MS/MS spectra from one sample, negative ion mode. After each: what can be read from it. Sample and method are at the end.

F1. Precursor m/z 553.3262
[507.3193,2]
[485.3121,1]
[448.2472,2]
[391.2251,1]
[329.2483,1]
[324.2544,2]
[297.0378,2]
[255.2327,1]
[223.0017,4] [C6H8O7P-]
[187.0975,1]
[171.1027,2]
[168.0435,30] [C4H11NO4P-]
[123.9888,1]
[122.9858,100] [C2H4O4P-]
[112.9862,8]
[96.9605,1]
[89.0247,1]
[78.9596,3]
[68.9963,1]
Likely formula C24H49N2O7P ([M+HCOO]-, ion C25H50N2O9P-). This ion alone may not settle the call. Estimated probability 0.79. Energy setting: 20.

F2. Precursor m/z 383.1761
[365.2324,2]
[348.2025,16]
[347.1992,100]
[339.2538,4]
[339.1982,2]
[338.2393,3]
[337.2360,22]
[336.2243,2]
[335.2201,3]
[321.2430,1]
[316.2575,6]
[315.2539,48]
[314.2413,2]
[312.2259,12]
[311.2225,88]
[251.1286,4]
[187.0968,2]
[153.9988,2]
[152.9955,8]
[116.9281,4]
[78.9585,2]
Tentative composition C18H33Cl2O4-. Energy setting: 20.

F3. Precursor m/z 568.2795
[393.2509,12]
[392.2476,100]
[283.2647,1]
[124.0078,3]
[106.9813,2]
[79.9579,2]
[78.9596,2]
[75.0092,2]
Ranked ion formulas (unconfirmed): C25H46NO11S-, score 0.15; C25H48NO9P2-, score 0.12. Precursor loses C6H8O6 to 392.2476. Energy setting: 50.

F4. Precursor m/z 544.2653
[544.2667,10] [precursor]
[487.3275,2]
[477.2815,4]
[476.2780,27] [C23H43NO7P- (CHNaO2 lost)]
[476.2421,3]
[475.2374,3]
[303.2323,1]
[292.1548,1]
[280.2363,10]
[279.2329,100] [C18H31O2-]
[236.9483,5]
[214.0483,3]
[196.0380,1]
[113.0242,2]
[112.9854,2]
[61.9885,3]
Probably LPE 18:2, C23H44NO7P, as [M-H+HCOONa]-. This ion alone may not settle the call. Estimated probability 0.83. Energy setting: 25.

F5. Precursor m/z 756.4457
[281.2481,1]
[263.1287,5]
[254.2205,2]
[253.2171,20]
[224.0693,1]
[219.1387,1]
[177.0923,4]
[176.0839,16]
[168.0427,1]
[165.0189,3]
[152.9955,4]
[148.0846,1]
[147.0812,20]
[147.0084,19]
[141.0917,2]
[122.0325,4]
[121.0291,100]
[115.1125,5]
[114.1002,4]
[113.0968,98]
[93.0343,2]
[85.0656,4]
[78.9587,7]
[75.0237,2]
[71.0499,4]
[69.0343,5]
Ranked ion formulas (unconfirmed): C39H67NO11P-, score 0.74. If right, neutral C39H68NO11P, [M-H]-. Under C39H67NO11P-: main product ions: 263.1287 C15H19O4-, 253.2171 C16H29O2-, 177.0923 C11H13O2-, 152.9955 C3H6O5P-, 147.0812 C10H11O-, 121.0291 C7H5O2-, 115.1125 C7H15O-, 113.0968 C7H13O-, 78.9587 O3P-, 69.0343 C4H5O-. Energy setting: 50.

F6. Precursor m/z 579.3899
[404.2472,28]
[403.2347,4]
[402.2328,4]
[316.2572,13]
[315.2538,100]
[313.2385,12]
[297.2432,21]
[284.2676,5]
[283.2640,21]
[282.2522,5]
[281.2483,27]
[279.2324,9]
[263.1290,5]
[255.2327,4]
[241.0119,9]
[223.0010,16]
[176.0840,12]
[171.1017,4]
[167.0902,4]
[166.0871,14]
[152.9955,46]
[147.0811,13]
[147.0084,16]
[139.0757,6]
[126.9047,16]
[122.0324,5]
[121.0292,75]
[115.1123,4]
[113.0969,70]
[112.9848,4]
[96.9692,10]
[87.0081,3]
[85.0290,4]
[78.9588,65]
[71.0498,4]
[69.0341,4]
Ranked ion formulas (unconfirmed): C27H56N4O7P-, score 0.31. By mass alone: 113.0969 C7H13O-. Energy setting: 50.

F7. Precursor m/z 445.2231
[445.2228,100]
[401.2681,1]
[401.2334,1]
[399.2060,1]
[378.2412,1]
Tentative composition C25H33O7-. Energy setting: 20.

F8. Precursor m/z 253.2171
[253.2171,100] [precursor]
[209.1910,1] [C14H25O- (C2H4O lost)]
[182.1006,1]
Likely formula C16H30O2 ([M-H]-, ion C16H29O2-). A better scan would help confirm this. Estimated probability 0.76. Energy setting: 20.

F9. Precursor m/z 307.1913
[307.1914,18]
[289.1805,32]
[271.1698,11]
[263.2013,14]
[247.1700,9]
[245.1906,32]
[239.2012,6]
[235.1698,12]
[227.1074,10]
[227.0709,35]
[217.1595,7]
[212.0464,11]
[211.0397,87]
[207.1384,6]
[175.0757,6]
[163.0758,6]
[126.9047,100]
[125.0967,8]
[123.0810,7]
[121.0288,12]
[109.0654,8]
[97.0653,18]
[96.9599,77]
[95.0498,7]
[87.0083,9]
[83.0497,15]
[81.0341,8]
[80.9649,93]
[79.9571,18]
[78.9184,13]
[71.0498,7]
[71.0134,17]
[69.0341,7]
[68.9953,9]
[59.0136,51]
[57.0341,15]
The ion is C18H27O4-. Much of the strong signal is not assigned to this ion. Energy setting: 50.

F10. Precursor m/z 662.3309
[662.3293,8] [precursor]
[603.3482,2]
[602.3456,8]
[572.2980,2]
[542.2881,4]
[501.2808,21]
[500.2776,100] [C25H43NO7P-]
[457.2350,2]
[304.2363,10]
[303.2328,69] [C20H31O2-]
[268.0590,16] [C8H15NO7P-]
[259.2430,2]
[214.0485,2]
[196.0380,9] [C5H11NO5P-]
[171.1026,3]
[168.0431,7] [C4H11NO4P-]
[152.9958,7] [C3H6O5P-]
[112.9856,4]
[78.9590,2]
Likely formula C31H54NO12P ([M-H]-, ion C31H53NO12P-). Estimated probability 0.71. Energy setting: 25.
Chance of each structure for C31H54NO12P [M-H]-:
CCCCCC=CCC=CCC=CCC=CCCCC(=O)OCC(O)COP(=O)(O)OCCNCC1(O)OCC(O)C(O)C1O (in silico) (7%)
CCCCCC=CCC=CCC=CCC=CCCCC(=O)OC(CO)COP(=O)(O)OCCNCC1(O)OCC(O)C(O)C1O (in silico) (6%)
none of these (87%)

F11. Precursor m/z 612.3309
[481.2975,5]
[477.2804,4]
[438.2309,4]
[437.3275,5] [C26H45O5-]
[329.2437,10]
[328.2364,38]
[327.2333,18] [C22H31O2-]
[285.9341,6]
[284.2469,19]
[283.2437,10] [C21H31-]
[281.2391,9]
[280.2369,40]
[279.2334,25] [C18H31O2-]
[258.0131,4]
[253.2176,4] [C16H29O2-]
[242.0799,10] [C7H17NO6P-]
[224.0603,12] [C11H13O3P-•]
[201.1139,28] [C10H17O4-]
[196.0382,5] [C5H11NO5P-]
[187.0983,19]
[175.0252,4]
[172.1062,6]
[171.1033,100] [C9H15O3-]
[168.0434,7] [C4H11NO4P-]
[157.1236,7] [C9H17O2-]
[152.9961,10] [C3H6O5P-]
[125.0980,45]
[122.9856,6] [C2H4O4P-]
[113.0248,8] [C5H5O3-]
[112.9864,17]
[89.0250,8] [C3H5O3-]
[85.0301,3]
[78.9598,12] [O3P-]
[68.9964,5]
[61.9890,10]
[59.0146,3]
Tentative composition C31H51NO9P-. Estimated probability 0.57. Energy setting: 30.

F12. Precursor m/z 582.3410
[522.3191,3]
[479.2967,4]
[478.2933,22] [C23H45NO7P-]
[297.2431,2]
[253.2170,4]
[223.0009,2]
[122.9850,4] [C2H4O4P-]
[90.0276,2]
[89.0242,100] [C3H5O3-]
Tentative composition C27H53NO10P-. Estimated probability 0.65. Energy setting: 20.

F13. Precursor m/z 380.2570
[380.2565,100] [precursor]
[313.2386,1]
[78.9590,28] [O3P-]
Probably SPBP 18:0;O2, C18H40NO5P, as [M-H]-. Estimated probability 0.75. Energy setting: 20.

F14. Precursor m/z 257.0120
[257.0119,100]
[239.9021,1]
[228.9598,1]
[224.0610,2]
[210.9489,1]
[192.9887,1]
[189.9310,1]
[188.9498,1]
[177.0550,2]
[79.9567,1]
Reads as inorganic or metal-containing ion. Estimated probability 0.65. Energy setting: 10.

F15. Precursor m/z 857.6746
[857.6747,100] [precursor]
[798.6581,6]
[797.6529,38] [C46H90N2O6P- (C2H4O2 lost)]
[157.0111,1]
[112.9851,3]
Likely formula C47H93N2O6P ([M+HCOO]-, ion C48H94N2O8P-). Estimated probability 0.72. Energy setting: 10.

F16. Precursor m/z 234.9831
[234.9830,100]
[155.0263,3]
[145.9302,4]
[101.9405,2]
The ion is C8H8ClO4S-. A better scan would help confirm this. Energy setting: 10.

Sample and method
Study organism: Homo sapiens
Dataset: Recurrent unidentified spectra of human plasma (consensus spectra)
